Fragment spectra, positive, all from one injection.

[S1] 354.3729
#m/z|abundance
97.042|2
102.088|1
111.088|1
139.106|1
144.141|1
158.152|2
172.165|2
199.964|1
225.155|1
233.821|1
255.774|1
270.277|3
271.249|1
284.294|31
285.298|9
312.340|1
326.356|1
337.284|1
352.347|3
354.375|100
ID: Ion C23H48NO+, likely [M+H]+ of C23H47NO; structure open. Class: Fatty Acyls. A better scan would help confirm this. Observed at 8.7 min.
Chance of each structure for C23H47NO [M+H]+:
  amylamine-C18:0, CCCCCCCCCCCCCCCCCC(=O)NCCCCC (0.20)
  N-(3-methylbutyl)octadecanamide, CCCCCCCCCCCCCCCCCC(=O)NCCC(C)C (0.12)
  CCCCCCCCCCCCCCCCCC(=O)NCC(C)CC (in silico) (0.08)
  other (0.60)
Peak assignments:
  m/z 354.375 C23H48NO+ (precursor)
  m/z 284.294 C18H38NO+ (loss of C5H10)
  m/z 270.277 C17H36NO+ (loss of C6H12)

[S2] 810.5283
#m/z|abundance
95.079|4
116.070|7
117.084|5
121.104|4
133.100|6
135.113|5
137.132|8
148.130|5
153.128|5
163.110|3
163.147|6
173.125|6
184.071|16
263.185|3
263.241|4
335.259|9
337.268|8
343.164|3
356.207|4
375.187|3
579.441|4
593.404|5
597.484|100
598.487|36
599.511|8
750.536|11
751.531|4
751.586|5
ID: Tentatively the lipid PS 38:5 (C44H76NO10P, [M+H]+). Observed at 8.9 min.
Peak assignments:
  m/z 335.259 C21H35O3+
  m/z 163.147 C12H19+
  m/z 153.128 C10H17O+
  m/z 137.132 C10H17+
  m/z 133.100 C10H13+
  m/z 116.070 C5H10NO2+

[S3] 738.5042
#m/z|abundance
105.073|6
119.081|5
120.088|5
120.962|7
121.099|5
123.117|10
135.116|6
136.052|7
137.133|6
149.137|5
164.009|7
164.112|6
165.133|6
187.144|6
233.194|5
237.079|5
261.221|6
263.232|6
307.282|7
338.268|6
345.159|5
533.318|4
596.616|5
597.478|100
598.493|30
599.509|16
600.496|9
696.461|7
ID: Ion C41H73NO8P+, likely [M+H]+ of C41H72NO8P; structure open. Class: Glycerophospholipids. Observed at 8.9 min.
Peak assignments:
  m/z 696.461 C38H67NO8P+ (loss of C3H6)
  m/z 598.493 C35H69NO4P+
  m/z 345.159 C20H26O3P+
  m/z 338.268 C20H36NO3+
  m/z 261.221 C18H29O+
  m/z 137.133 C10H17+
  m/z 135.116 C10H15+
  m/z 123.117 C9H15+

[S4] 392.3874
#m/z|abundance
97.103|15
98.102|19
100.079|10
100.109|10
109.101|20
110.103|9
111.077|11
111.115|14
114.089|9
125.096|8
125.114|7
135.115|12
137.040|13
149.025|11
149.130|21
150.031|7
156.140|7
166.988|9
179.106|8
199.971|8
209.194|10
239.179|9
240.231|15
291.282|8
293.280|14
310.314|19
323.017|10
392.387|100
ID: Best ion formula, uncertain: C26H50NO+. A better scan would help confirm this. Observed at 8.9 min.

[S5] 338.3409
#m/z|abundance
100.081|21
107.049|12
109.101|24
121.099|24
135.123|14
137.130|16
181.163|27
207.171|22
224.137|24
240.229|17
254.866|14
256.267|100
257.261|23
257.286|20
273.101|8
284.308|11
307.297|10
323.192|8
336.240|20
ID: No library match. No confident formula. Losses from the precursor: 3 H2O to 284.308. Low-mass fragments fit 109.101 C8H13+. Observed at 8.9 min.

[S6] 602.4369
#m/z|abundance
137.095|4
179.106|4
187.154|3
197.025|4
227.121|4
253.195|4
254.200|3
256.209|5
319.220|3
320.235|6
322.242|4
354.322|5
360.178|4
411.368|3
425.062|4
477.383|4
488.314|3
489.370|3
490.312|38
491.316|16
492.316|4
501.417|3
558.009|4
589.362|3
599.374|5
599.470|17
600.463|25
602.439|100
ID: Best ion formula, uncertain: C34H61NNaO6+. A better scan would help confirm this. Observed at 8.9 min.

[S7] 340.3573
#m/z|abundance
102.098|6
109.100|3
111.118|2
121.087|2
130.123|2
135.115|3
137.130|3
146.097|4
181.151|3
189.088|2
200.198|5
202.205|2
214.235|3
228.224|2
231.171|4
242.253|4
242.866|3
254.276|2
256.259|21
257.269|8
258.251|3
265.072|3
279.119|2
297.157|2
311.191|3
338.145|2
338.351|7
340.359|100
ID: Composition C22H46NO+; not identified further. A better scan would help confirm this. Observed at 9.0 min.

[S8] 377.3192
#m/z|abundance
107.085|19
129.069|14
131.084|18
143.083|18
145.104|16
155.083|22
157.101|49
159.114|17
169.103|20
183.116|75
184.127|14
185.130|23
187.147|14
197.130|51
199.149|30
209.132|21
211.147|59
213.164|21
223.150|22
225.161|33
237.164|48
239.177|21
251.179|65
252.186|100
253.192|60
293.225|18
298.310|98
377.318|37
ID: Best ion formula, uncertain: C28H41+. A better scan would help confirm this. Observed at 9.0 min.
Peak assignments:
  m/z 377.318 C28H41+ (precursor)
  m/z 293.225 C22H29+ (loss of C6H12)
  m/z 251.179 C19H23+
  m/z 237.164 C18H21+
  m/z 213.164 C16H21+
  m/z 211.147 C16H19+
  m/z 209.132 C16H17+
  m/z 199.149 C15H19+
  m/z 187.147 C14H19+
  m/z 183.116 C14H15+
  m/z 157.101 C12H13+
  m/z 129.069 C10H9+
  m/z 107.085 C8H11+

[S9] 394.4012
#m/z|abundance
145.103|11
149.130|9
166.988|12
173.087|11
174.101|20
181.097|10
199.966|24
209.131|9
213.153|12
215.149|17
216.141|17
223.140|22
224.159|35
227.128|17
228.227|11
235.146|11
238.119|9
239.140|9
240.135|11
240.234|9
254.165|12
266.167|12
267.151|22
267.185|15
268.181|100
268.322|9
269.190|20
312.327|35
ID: Best ion formula, uncertain: C26H52NO+. A better scan would help confirm this. Some main peaks are unassigned, so the spectrum may be mixed. Observed at 9.0 min.

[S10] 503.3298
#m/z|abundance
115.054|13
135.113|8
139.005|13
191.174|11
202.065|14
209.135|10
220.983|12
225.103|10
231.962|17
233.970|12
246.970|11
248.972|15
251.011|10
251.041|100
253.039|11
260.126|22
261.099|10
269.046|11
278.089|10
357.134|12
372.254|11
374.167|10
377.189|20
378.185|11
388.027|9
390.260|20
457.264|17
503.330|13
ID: Best ion formula, uncertain: C30H48O4P+. A better scan would help confirm this. Some main peaks are unassigned, so the spectrum may be mixed. Observed at 9.0 min.

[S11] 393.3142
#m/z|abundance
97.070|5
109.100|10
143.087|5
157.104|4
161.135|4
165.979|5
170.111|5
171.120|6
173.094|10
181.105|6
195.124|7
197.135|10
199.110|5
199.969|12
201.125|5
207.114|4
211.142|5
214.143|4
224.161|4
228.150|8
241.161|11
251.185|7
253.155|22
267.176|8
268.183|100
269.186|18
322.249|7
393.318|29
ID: Best ion formula, uncertain: C28H41O+. The call may need more than this one scan. Observed at 9.0 min.
Chance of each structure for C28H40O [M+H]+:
  Ergosta-4,6,8(14),22-tetraen-3-one, CC(C)C(C)C=CC(C)C1CCC2=C3C=CC4=CC(=O)CCC4(C)C3CCC21C (0.26)
  other (0.74)
Peak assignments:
  m/z 393.318 C28H41O+ (precursor)
  m/z 267.176 C19H23O+
  m/z 199.110 C14H15O+

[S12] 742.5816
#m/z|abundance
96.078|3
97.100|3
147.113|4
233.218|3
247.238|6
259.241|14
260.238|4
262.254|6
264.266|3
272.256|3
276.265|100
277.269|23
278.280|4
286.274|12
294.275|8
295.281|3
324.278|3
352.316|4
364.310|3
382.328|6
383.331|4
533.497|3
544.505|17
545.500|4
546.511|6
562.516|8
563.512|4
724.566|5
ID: Composition C42H80NO9+; not identified further. A better scan would help confirm this. Some main peaks are unassigned, so the spectrum may be mixed. Observed at 9.1 min.

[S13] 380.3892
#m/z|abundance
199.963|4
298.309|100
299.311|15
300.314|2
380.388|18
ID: Ion C25H50NO+, likely [M+H]+ of C25H49NO; structure open. Observed at 9.1 min.
Peak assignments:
  m/z 380.388 C25H50NO+ (precursor)
  m/z 298.309 C19H40NO+ (loss of C6H10)

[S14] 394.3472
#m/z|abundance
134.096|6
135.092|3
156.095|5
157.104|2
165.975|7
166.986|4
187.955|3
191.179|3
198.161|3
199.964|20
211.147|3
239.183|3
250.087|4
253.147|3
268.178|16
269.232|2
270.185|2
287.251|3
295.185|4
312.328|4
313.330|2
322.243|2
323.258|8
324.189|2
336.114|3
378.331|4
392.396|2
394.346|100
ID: Best ion formula, uncertain: C28H44N+. A better scan would help confirm this. Observed at 9.1 min.

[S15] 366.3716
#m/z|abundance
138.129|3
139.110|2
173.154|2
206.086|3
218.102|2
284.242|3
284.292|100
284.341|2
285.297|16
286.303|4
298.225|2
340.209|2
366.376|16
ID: [M+H]+ of C24H47NO; probably N-cyclohexyloctadecanamide, CCCCCCCCCCCCCCCCCC(=O)NC1CCCCC1 or a near isomer. A better scan would help confirm this. Observed at 9.1 min.
Chance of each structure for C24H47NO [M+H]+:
  N-cyclohexyloctadecanamide, CCCCCCCCCCCCCCCCCC(=O)NC1CCCCC1 (0.73)
  other (0.27)
Peak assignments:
  m/z 366.376 C24H48NO+ (precursor)
  m/z 284.292 C18H38NO+ (loss of C6H10)

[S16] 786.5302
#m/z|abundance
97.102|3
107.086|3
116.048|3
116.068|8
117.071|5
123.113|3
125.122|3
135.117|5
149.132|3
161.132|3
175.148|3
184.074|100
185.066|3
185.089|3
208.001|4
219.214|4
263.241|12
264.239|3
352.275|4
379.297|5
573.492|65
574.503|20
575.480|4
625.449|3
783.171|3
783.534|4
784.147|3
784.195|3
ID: Tentatively the lipid PS 36:3 (C42H76NO10P, [M+H]+). A better scan would help confirm this. Observed at 9.1 min.
Peak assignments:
  m/z 208.001 C5H7NO6P+
  m/z 135.117 C10H15+
  m/z 117.071 C9H9+

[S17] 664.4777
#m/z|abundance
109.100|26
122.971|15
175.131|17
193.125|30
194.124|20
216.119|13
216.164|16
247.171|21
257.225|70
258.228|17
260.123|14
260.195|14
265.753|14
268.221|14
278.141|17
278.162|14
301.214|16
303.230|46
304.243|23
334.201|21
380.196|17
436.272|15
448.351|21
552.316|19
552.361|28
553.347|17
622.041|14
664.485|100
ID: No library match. No confident formula. Observed at 9.2 min.

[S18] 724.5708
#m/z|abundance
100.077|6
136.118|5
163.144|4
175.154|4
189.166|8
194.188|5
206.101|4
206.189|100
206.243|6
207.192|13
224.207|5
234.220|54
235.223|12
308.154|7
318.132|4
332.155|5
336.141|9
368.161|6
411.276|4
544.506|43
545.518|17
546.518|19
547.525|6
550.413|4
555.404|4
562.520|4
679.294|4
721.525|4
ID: Tentatively the lipid HexCer 36:3;O2 (C42H77NO8, [M+H]+). Observed at 9.3 min.
Peak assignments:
  m/z 562.520 C36H68NO3+
  m/z 547.525 C40H67+
  m/z 544.506 C36H66NO2+
  m/z 411.276 C23H39O6+
  m/z 336.141 C17H22NO6+
  m/z 318.132 C17H20NO5+
  m/z 234.220 C16H28N+
  m/z 206.189 C14H24N+
  m/z 206.101 C8H16NO5+
  m/z 100.077 C5H10NO+

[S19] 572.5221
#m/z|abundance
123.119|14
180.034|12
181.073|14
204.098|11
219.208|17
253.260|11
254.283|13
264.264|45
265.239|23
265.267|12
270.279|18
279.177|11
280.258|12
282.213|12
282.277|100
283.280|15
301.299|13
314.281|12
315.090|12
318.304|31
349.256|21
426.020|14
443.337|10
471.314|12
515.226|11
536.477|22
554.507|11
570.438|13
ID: Best ion formula, uncertain: C34H70NO5+. Observed at 9.3 min.

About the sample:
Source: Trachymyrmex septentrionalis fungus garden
Mass spectrometer: maXis
Preparation in this study: Fungus gardens extracted with dichloromethane:methanol 2:1; UltiMate 3000 UPLC, Kinetex C18 1.7 um 50x2.1 mm column, maXis Q-TOF, ESI positive.
This injection: latitude and longitude as deposited: 33.08 N, 81.77 W; method: reverse phase C18, ESI positive, maXis Q-TOF; material: fungus garden; extract: dichloromethane-methanol 2:1
Data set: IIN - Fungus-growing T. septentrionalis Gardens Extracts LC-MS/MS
